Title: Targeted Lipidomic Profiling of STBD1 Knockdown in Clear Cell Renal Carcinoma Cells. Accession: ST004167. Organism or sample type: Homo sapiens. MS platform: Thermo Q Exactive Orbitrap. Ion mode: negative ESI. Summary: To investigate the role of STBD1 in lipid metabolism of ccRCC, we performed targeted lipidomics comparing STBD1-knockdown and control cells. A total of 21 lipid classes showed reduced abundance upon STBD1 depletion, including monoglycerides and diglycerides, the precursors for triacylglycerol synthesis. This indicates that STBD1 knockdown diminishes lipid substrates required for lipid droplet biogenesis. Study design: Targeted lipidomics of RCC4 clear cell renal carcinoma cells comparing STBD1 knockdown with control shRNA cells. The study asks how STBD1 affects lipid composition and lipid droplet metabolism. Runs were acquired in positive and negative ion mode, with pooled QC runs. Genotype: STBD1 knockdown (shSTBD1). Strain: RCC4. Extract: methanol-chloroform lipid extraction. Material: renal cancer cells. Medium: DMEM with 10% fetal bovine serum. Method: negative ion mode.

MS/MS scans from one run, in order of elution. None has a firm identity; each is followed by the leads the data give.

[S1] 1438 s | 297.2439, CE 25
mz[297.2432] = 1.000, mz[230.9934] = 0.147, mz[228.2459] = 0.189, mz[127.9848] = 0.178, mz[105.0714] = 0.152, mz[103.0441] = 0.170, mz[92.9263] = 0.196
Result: Best ion formula, uncertain: C18H33O3-.

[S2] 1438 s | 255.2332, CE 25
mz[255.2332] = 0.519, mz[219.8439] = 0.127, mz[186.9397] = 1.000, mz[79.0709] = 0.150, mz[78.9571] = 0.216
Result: Best ion formula, uncertain: C16H31O2-. Some main peaks are unassigned, so the spectrum may be mixed. The spectrum may be mixed.

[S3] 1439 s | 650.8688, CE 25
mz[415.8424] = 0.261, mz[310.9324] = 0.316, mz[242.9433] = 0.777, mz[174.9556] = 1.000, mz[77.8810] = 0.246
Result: Reads as inorganic or metal-containing ion.

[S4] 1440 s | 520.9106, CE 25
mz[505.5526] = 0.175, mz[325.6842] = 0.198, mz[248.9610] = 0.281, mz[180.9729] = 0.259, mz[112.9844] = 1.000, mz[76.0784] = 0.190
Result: Reads as inorganic or metal-containing ion.

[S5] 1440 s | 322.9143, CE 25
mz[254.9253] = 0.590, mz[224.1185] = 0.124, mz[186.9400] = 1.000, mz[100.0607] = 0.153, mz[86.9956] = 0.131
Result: Reads as inorganic or metal-containing ion.
